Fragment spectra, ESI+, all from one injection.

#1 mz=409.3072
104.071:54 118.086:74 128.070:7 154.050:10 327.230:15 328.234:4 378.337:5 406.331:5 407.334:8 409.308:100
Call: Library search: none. Tentative formulas, best first: C23H41N2O4+ (score 0.17, explains 68%). By mass alone: 154.050 C7H8NO3+, 118.086 C5H12NO2+, 104.071 C4H10NO2+. Retention time: 17.4 min.

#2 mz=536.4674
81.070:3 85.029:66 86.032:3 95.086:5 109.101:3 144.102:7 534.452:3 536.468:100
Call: Tentatively the lipid CAR 26:2 (C33H61NO4, [M+H]+). Retention time: 17.4 min.

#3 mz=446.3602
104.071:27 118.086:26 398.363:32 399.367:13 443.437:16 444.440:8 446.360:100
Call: Likely formula C26H49NO3 ([M+Na]+, ion C26H49NNaO3+). Another ion of the same compound would help confirm this. Retention time: 17.7 min.

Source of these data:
Organism: Melophlus (sponge)
Run details: material: frozen sponge tissue; method: C18 reversed phase, positive ESI, Bruker ImpactII Qq-TOF; setting: Guam; extract: dichloromethane-methanol (1:1)
Study: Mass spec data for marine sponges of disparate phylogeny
